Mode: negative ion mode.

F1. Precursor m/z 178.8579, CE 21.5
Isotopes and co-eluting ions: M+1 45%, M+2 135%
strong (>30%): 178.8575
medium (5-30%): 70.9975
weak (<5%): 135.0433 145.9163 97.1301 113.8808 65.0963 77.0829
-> Likely inorganic or metal-containing ion. A better scan would help confirm this. Confidence 0.78. Eluted at 1768 s.

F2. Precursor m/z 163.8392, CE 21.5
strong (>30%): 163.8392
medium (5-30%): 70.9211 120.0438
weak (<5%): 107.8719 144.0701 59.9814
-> Likely inorganic or metal-containing ion. Confidence 0.65. Eluted at 1768 s.

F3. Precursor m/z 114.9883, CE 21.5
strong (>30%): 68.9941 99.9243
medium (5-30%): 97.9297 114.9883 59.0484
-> Likely inorganic or metal-containing ion. A better scan would help confirm this. Confidence 0.78. The spectrum may be mixed. Eluted at 1768 s.

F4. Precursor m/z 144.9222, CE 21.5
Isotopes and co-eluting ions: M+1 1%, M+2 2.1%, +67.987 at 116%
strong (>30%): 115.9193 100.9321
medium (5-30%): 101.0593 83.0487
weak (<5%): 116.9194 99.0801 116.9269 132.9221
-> Likely inorganic or metal-containing ion. Confidence 0.80. Eluted at 1769 s.

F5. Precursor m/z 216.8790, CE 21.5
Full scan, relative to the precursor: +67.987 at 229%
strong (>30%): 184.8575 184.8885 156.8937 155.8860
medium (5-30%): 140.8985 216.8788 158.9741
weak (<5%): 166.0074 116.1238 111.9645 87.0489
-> Likely inorganic or metal-containing ion. Confidence 0.80. Eluted at 1769 s.

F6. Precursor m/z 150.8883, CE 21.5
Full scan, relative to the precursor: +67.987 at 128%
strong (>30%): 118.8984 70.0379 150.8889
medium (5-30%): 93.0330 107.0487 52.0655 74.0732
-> Likely inorganic or metal-containing ion. A better scan would help confirm this. Confidence 0.78. Eluted at 1769 s.

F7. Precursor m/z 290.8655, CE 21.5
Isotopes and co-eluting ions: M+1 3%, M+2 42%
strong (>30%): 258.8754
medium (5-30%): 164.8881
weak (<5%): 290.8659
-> Likely inorganic or metal-containing ion. A better scan would help confirm this. Confidence 0.78. Eluted at 1770 s.

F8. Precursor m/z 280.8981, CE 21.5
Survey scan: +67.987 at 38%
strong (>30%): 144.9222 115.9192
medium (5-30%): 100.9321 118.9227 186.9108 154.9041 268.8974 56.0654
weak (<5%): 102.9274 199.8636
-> Likely inorganic or metal-containing ion. Confidence 0.80. Eluted at 1770 s.

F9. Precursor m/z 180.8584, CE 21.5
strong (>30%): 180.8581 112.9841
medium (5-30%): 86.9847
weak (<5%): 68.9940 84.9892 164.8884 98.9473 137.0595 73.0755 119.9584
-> Likely inorganic or metal-containing ion. Confidence 0.80. The spectrum may be mixed. Eluted at 1770 s.

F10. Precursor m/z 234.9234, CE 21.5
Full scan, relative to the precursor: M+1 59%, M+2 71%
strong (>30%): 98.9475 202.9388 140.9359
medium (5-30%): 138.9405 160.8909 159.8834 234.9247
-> Likely inorganic or metal-containing ion. Confidence 0.80. Eluted at 1771 s.

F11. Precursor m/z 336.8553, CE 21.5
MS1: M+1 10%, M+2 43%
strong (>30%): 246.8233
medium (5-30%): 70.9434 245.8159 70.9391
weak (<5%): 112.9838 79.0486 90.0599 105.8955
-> Likely inorganic or metal-containing ion. A better scan would help confirm this. Confidence 0.78. Eluted at 1771 s.

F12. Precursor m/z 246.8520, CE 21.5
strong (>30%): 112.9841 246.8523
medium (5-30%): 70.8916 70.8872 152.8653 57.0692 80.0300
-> Likely inorganic or metal-containing ion. Confidence 0.80. Eluted at 1771 s.

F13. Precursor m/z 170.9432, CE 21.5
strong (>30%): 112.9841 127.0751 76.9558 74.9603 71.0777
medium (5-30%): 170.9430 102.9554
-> Likely inorganic or metal-containing ion. Confidence 0.80. The spectrum may be mixed. Eluted at 1771 s.

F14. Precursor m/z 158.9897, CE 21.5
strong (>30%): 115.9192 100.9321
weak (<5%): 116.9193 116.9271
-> Likely inorganic or metal-containing ion. Confidence 0.80. The spectrum may be mixed. Eluted at 1771 s.

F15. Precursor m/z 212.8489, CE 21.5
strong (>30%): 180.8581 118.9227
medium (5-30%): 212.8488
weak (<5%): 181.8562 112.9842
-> Likely inorganic or metal-containing ion. Confidence 0.80. The spectrum may be mixed. Eluted at 1771 s.

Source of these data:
Sample origin: Solanum lycopersicum
Instrument: Thermo Q Exactive Plus Orbitrap
Run details: treatment: control (no waterlogging); method: C30 reversed phase, negative mode; material: roots; strain: Moneymaker; extract: isopropanol/chloroform/methanol lipid extraction; chromatography: Reversed phase; Thermo Accucore C30 (150 x 2.1mm,2.6um)
Title: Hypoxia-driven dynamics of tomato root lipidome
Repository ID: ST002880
